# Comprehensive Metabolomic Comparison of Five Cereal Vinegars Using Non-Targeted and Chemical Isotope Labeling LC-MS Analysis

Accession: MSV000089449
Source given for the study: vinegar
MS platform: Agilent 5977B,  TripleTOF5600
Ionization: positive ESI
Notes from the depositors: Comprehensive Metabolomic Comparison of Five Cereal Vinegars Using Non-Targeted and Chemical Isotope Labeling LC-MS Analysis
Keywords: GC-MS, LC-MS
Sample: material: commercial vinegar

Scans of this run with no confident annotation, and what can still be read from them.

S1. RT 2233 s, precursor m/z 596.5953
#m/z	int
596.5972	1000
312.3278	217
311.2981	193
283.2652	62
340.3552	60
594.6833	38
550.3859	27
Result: Ion formula C38H78NO3+; adduct and structure open. This scan alone may not settle the call.

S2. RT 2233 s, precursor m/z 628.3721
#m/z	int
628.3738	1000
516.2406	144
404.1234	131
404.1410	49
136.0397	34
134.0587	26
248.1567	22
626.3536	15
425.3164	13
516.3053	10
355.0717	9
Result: Ion formula probably C38H50N3O5+. Likely class: Phenol ethers. This scan alone may not settle the call. (p = 0.80).
Peak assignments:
136.0397: C7H6NO2+
248.1567: C19H20+•
404.1234: C22H18N3O5+
425.3164: C27H41N2O2+
516.3053: C35H38N3O+ (loss of C3H12O4)
628.3738: C38H50N3O5+ precursor

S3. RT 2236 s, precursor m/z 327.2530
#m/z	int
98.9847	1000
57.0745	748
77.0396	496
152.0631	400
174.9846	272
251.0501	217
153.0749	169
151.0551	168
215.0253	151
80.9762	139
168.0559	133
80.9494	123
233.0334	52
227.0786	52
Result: Ion formula probably C19H35O4+. The call may need more than this one scan.

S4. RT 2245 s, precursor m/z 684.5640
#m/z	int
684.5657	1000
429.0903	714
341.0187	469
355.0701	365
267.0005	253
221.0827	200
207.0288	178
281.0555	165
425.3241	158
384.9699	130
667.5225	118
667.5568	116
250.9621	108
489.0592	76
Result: Reads as siloxane background ion. This scan alone may not settle the call. (p = 0.93)

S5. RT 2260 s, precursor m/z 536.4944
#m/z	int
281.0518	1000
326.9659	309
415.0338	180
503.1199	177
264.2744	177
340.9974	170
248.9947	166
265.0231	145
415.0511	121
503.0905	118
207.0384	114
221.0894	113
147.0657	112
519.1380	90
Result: Reads as siloxane background ion. (p = 0.95)

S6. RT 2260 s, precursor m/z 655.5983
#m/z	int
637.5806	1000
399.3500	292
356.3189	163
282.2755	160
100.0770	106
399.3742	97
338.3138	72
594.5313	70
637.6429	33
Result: Ion C39H79N2O5+, likely [M+H]+ of C39H78N2O5; structure open.

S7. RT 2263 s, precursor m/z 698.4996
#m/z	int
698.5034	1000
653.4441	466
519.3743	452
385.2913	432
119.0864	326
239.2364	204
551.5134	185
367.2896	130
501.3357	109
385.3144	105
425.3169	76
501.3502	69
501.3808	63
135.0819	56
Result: Mass differences fit C2H7N to 653.4441. By mass alone: 135.0819 C9H11O+, 119.0864 C9H11+.

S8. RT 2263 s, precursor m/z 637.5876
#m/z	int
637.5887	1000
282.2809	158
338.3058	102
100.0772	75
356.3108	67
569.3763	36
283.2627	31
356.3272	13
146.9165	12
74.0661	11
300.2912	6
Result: Ion formula probably C39H77N2O4+. (p = 0.62).
Ranked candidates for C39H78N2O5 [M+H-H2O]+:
0.27 CCCCCCCCCCCCCCCC(=O)N(CCO)CC(O)CN(CCO)C(=O)CCCCCCCCCCCCCCC
0.73 none of these
Peak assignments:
282.2809: C18H36NO+
283.2627: C18H35O2+
338.3058: C21H40NO2+
637.5887: C39H77N2O4+ precursor

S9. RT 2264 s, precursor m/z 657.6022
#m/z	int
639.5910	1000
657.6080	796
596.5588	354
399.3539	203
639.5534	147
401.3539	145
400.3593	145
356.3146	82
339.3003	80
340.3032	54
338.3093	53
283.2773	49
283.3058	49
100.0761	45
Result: Ion formula probably C39H79N2O5+. The selected precursor is its M+2 isotope peak.

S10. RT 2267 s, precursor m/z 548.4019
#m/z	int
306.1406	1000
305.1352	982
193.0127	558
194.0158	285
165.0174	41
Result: Ion formula C33H55O6+; adduct and structure open. The selected precursor is its M+1 isotope peak.

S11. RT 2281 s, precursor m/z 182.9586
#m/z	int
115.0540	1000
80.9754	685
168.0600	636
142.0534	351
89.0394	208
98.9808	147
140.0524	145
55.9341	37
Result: Unassigned.

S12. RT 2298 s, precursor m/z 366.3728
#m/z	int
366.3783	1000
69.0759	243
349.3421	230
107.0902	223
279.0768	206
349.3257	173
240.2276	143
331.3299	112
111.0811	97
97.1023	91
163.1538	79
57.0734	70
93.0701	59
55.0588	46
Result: By mass alone: 97.1023 C7H13+, 93.0701 C7H9+.

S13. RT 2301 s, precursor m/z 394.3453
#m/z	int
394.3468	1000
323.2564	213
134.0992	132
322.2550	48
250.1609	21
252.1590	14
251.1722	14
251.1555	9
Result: Ion formula probably C28H44N+. The call may need more than this one scan.

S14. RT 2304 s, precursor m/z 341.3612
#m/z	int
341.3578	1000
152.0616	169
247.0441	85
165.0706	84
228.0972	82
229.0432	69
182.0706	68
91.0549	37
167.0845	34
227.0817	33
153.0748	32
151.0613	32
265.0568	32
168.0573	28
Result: By mass alone: 91.0549 C7H7+. Commonly read as 91.0549 (benzyl or tropylium), though other structures fit.

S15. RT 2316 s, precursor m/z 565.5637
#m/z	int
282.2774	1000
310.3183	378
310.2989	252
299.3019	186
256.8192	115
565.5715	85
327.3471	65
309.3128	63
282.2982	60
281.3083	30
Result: Ion formula C36H73N2O2+; adduct and structure open. This scan alone may not settle the call.

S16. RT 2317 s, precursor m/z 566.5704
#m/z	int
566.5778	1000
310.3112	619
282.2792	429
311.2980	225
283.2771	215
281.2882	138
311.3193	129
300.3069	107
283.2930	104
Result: Ion C36H73N2O2+, likely [M+H]+ of C36H72N2O2; structure open. The selected precursor is its M+1 isotope peak. (p = 0.92)

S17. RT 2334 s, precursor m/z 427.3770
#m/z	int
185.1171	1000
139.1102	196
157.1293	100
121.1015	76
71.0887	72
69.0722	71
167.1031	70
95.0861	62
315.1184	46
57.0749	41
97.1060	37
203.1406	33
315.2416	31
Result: Ion C26H51O4+, likely [M+H]+ of C26H50O4; structure open. Likely class: Fatty Acyls. This scan alone may not settle the call. (p = 0.92).
Ranked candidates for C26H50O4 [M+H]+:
0.06 bis (2ethylhexyl) sebacate, CCCCC(CC)COC(=O)CCCCCCCCC(=O)OCC(CC)CCCC
0.05 Dioctyl sebacate, CCCCCCCCOC(=O)CCCCCCCCC(=O)OCCCCCCCC
0.89 none of these
Peak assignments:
95.0861: C7H11+
121.1015: C9H13+
185.1171: C10H17O3+

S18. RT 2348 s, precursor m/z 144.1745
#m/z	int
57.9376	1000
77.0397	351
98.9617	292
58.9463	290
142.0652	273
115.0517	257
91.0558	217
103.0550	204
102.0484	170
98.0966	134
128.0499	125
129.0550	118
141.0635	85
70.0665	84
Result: Unassigned.

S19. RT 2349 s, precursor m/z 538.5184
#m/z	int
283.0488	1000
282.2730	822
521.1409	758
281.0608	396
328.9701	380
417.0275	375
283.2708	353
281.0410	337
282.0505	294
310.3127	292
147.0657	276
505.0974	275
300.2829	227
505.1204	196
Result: Ion formula probably C34H68NO3+. Some main peaks are unassigned, so the spectrum may be mixed.

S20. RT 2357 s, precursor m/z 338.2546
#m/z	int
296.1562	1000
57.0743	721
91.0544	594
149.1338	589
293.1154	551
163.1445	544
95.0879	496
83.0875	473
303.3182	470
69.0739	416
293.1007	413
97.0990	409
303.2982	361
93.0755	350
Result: By mass alone: 149.1338 C11H17+, 91.0544 C7H7+. Commonly read as 91.0544 (benzyl or tropylium), though other structures fit.

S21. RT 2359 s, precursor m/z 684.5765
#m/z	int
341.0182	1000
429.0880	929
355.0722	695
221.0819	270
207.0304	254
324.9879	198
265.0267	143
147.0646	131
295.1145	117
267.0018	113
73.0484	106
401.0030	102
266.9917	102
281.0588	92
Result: Reads as siloxane background ion. (p = 0.95)

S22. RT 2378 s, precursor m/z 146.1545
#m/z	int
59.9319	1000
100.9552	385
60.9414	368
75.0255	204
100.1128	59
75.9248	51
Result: Ion formula probably C8H20NO+. Some main peaks are unassigned, so the spectrum may be mixed.

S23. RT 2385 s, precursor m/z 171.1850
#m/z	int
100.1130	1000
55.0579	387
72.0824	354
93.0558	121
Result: Ion C10H23N2+, likely [M+H]+ of C10H22N2; structure open. (p = 0.87).
Peak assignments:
100.1130: C6H14N+ (loss of C4H9N)

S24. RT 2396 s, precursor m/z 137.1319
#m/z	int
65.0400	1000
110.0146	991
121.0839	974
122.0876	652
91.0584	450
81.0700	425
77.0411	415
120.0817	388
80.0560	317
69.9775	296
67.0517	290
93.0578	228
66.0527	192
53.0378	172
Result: Mass differences fit C4H8 to 81.0700. By mass alone: 81.0700 C6H9+.

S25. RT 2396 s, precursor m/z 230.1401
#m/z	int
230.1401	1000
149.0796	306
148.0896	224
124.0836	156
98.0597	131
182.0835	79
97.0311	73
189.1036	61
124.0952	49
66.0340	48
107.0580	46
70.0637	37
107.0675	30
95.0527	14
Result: Ion formula C12H16N5+; adduct and structure open. This scan alone may not settle the call.

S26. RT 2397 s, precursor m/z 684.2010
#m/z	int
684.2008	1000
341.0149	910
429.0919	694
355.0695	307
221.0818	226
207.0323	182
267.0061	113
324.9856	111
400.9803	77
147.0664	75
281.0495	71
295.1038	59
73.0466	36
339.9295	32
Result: Reads as siloxane background ion. (p = 0.95)

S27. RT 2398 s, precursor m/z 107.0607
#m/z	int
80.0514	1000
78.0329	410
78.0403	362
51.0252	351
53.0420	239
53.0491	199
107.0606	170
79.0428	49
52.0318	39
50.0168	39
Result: Ion formula probably C6H7N2+. May be an in-source fragment. Some main peaks are unassigned, so the spectrum may be mixed.

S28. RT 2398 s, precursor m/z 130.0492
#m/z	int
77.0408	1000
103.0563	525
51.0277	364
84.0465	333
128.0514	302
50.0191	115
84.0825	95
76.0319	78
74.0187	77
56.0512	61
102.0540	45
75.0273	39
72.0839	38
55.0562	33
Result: Ion formula C5H8NO3+; adduct and structure open.

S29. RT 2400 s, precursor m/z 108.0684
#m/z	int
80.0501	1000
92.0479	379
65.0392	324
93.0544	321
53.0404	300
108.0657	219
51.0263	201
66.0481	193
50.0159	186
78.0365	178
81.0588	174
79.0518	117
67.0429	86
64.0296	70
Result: Mass differences fit HCN to 81.0588. By mass alone: 80.0501 C5H6N+, 65.0392 C5H5+.
